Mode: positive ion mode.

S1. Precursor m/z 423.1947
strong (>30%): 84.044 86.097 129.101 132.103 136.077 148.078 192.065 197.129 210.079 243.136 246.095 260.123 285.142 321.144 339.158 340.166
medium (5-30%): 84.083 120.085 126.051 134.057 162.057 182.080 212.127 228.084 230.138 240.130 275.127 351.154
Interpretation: Tentative composition C17H31N2O10+. This scan alone may not settle the call. Elutes at 1.5 min.

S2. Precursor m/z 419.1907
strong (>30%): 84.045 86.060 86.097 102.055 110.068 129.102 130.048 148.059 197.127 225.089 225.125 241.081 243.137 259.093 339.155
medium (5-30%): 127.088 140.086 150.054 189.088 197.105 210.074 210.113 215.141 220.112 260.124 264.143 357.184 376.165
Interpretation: Low-mass fragments fit 102.055 C4H8NO2+, 86.097 C5H12N+, 86.060 C4H8NO+, 84.045 C4H6NO+. Often a marker: 86.097 (leucine or isoleucine immonium), 84.045 (glutamate or glutamine fragment); isomers are possible. Elutes at 1.5 min.

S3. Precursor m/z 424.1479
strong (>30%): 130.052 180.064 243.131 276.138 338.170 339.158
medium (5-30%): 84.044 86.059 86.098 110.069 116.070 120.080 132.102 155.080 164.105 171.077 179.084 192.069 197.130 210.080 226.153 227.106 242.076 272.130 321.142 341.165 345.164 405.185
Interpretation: Low-mass fragments fit 116.070 C5H10NO2+, 84.044 C4H6NO+. Often a marker: 84.044 (glutamate or glutamine fragment); isomers are possible. Elutes at 1.8 min.

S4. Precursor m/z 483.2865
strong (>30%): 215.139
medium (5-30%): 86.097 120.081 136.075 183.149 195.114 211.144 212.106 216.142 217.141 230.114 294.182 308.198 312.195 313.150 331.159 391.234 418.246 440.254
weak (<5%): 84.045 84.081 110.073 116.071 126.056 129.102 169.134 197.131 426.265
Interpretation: Low-mass fragments fit 120.081 C8H10N+, 86.097 C5H12N+. Often a marker: 86.097 (leucine or isoleucine immonium); isomers are possible. Elutes at 2.7 min.

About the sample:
Species: Clostridium cadaveris
Acquired on: maXis
Preparation in this study: Cultures frozen, freeze-thawed, extracted with methanol, dried and resuspended in 50% methanol with sulfadimethoxine. Thermo UltiMate UPLC, Kinetex polar C18, Bruker maXis HD Q-ToF, positive ESI MS/MS.
Strain: Clostridium cadaveris CC88A
Material: bacterial culture
Time: 72 h anaerobic incubation
Medium: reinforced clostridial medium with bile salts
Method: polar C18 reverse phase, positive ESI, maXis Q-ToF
Extract: methanol
Data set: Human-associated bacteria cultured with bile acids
